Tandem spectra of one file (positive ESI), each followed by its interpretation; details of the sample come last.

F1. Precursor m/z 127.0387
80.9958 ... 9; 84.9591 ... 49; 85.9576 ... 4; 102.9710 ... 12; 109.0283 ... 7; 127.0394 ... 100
Ion formula probably C6H7O3+. Retention time: 35 s.

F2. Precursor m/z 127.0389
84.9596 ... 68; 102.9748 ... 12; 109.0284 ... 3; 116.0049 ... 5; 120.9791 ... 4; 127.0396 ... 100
Reads as inorganic or metal-containing ion. Retention time: 39 s.

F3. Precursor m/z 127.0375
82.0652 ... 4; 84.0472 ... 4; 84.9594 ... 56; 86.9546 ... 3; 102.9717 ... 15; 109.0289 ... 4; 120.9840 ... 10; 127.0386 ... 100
Reads as inorganic or metal-containing ion. Retention time: 46 s.

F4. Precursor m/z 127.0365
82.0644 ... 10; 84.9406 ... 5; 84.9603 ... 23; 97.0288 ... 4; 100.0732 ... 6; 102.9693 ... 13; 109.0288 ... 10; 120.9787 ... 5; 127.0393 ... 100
Reads as inorganic or metal-containing ion. Retention time: 52 s.

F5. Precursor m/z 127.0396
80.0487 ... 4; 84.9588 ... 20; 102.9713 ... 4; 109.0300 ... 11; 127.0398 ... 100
Ion formula probably C6H7O3+. Retention time: 53 s.

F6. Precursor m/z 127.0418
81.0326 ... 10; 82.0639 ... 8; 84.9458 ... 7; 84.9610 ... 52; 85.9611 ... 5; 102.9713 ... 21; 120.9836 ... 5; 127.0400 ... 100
Reads as inorganic or metal-containing ion. Retention time: 58 s.

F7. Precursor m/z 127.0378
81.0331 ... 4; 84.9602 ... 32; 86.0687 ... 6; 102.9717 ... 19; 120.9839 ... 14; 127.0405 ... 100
Reads as inorganic or metal-containing ion. A better scan would help confirm this. Retention time: 68 s.

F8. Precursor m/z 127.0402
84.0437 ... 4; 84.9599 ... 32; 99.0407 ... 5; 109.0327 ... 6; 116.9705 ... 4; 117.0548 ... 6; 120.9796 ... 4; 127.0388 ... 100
Ion formula probably C6H7O3+. A better scan would help confirm this. Retention time: 69 s.

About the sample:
Acquired on: impact
Run type: blank
Method: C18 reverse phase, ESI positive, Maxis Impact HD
Dataset: Malawi Legume Study
